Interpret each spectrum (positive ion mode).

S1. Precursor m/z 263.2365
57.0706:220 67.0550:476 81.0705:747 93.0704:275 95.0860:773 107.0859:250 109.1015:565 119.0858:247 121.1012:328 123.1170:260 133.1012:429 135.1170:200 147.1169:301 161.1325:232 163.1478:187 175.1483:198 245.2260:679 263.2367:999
Composition C18H31O+; not identified further. Likely class: Fatty Acyls. RT 8.8 min.
Peaks:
- m/z 57.0706 C4H9+
- m/z 67.0550 C5H7+
- m/z 81.0705 C6H9+
- m/z 93.0704 C7H9+
- m/z 95.0860 C7H11+
- m/z 107.0859 C8H11+
- m/z 109.1015 C8H13+
- m/z 119.0858 C9H11+
- m/z 121.1012 C9H13+
- m/z 123.1170 C9H15+
- m/z 133.1012 C10H13+
- m/z 135.1170 C10H15+
- m/z 147.1169 C11H15+
- m/z 161.1325 C12H17+
- m/z 163.1478 C12H19+
- m/z 175.1483 C13H19+
- m/z 245.2260 C18H29+
- m/z 263.2367 precursor

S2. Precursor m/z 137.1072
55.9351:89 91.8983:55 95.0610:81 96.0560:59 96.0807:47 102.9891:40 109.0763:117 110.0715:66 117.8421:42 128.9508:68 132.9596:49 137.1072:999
Best ion formula, uncertain: C8H13N2+. RT 8.9 min.

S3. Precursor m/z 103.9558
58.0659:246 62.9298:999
Likely inorganic or metal-containing ion. This scan alone may not settle the call. RT 8.9 min.

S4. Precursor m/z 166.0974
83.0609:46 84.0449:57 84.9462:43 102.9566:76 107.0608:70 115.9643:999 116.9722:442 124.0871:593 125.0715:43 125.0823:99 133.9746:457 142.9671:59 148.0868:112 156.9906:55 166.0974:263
Composition C8H12N3O+; not identified further. This scan alone may not settle the call. Some main peaks are unassigned, so the spectrum may be mixed. RT 8.9 min.

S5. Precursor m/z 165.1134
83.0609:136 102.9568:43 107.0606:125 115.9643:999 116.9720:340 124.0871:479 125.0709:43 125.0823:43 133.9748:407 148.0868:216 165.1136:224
Composition C8H13N4+; not identified further. This scan alone may not settle the call. Some main peaks are unassigned, so the spectrum may be mixed. RT 9.0 min.

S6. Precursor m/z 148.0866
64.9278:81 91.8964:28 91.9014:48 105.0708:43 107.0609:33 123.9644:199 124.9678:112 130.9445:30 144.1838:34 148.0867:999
Best ion formula, uncertain: C8H10N3+. This scan alone may not settle the call. RT 9.3 min.

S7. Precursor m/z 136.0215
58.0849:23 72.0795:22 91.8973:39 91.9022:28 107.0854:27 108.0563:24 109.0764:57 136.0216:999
Best ion formula, uncertain: C7H6NS+. This scan alone may not settle the call. RT 9.4 min.

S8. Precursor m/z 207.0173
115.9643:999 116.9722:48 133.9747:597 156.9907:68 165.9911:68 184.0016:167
Likely inorganic or metal-containing ion. This scan alone may not settle the call. RT 9.7 min.

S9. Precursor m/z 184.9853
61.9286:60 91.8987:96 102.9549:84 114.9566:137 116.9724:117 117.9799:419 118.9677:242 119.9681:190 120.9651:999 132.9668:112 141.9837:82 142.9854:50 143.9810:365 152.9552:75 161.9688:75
Likely inorganic or metal-containing ion. RT 9.7 min.

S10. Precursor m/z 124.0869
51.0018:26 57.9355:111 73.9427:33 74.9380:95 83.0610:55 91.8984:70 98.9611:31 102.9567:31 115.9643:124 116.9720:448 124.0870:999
Likely inorganic or metal-containing ion. RT 9.7 min.

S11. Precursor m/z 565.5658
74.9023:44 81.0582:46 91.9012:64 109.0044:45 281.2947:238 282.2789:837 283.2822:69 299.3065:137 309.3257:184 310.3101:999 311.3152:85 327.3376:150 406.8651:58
[M+H]+ of C36H72N2O2; probably N-[2-(hexadecanoylamino)ethyl]octadecanamide, CCCCCCCCCCCCCCCCCC(=O)NCCNC(=O)CCCCCCCCCCCCCCC or a near isomer. Likely class: Fatty Acyls. RT 9.7 min.
Peaks:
- m/z 281.2947 C18H37N2+
- m/z 282.2789 C18H36NO+
- m/z 299.3065 C18H39N2O+
- m/z 309.3257 C20H41N2+
- m/z 310.3101 C20H40NO+
- m/z 327.3376 C20H43N2O+
Structure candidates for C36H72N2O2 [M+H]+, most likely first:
- N-[2-(hexadecanoylamino)ethyl]octadecanamide, CCCCCCCCCCCCCCCCCC(=O)NCCNC(=O)CCCCCCCCCCCCCCC 73%
- none of these 27%

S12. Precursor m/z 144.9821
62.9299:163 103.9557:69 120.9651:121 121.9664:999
Likely inorganic or metal-containing ion. RT 10.8 min.

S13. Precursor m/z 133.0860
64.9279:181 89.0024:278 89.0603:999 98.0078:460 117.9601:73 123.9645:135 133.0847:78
[M+H]+ of C6H12O3, probably Paraldehyde, CC1OC(C)OC(C)O1. RT 11.7 min.

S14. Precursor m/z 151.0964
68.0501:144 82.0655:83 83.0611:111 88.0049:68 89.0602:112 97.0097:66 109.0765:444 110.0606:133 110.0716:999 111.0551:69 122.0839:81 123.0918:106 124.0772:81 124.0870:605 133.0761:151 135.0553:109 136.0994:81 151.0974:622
Best ion formula, uncertain: C6H15O4+. This scan alone may not settle the call. RT 11.7 min.

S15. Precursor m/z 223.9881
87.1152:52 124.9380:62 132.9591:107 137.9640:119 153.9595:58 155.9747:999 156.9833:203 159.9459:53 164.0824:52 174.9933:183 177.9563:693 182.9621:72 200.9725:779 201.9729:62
Likely inorganic or metal-containing ion. RT 11.8 min.

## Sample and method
Species: Rattus norvegicus
Mass spectrometer: Q Exactive
Preparation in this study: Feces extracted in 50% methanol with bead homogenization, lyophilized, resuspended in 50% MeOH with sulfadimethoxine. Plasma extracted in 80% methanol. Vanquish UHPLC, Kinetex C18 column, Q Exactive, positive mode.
Material: feces
Treatment: control diet
Extract: methanol-water methanol-water (1:1)
Method: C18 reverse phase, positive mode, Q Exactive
Strain: Sprague Dawley
Latitude and longitude as deposited: 42.06 N, 87.67 W
Time: time point 1
Project: ONR Primary - Stool and Plasma
